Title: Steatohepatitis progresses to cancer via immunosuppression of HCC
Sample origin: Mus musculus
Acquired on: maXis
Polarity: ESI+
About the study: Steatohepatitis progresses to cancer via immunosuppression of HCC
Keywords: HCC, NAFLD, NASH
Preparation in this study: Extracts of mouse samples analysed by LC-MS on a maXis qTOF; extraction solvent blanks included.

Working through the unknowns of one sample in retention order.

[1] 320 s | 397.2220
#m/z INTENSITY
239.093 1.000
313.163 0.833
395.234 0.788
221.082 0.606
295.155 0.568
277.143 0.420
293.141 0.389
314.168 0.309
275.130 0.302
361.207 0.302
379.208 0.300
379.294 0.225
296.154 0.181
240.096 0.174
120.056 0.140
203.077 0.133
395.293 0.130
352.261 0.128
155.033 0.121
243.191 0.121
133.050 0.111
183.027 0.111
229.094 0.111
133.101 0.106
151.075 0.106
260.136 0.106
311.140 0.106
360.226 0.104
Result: Tentative composition C21H33O7+. Confidence 0.84.
Peak assignments: 133.050 C5H9O4+ | 133.101 C10H13+ | 151.075 C9H11O2+ | 221.082 C12H13O4+ | 239.093 C12H15O5+ | 277.143 C16H21O4+ | 293.141 C16H21O5+ | 295.155 C16H23O5+ | 313.163 C16H25O6+

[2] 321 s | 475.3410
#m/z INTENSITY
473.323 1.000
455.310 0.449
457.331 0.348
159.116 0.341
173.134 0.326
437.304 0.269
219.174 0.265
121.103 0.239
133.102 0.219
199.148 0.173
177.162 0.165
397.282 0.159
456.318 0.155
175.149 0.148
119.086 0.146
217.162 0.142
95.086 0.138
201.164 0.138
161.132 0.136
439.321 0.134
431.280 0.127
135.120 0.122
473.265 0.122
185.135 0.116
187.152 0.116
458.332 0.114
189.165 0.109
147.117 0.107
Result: Ion formula C29H47O5+; adduct and structure open. A better scan would help confirm this.

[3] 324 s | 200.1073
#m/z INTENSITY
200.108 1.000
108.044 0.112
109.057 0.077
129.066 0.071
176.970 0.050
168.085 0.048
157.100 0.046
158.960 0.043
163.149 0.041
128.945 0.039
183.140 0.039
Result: C13H14NO+; most likely C13H13NO as [M+H]+. No structure assigned.
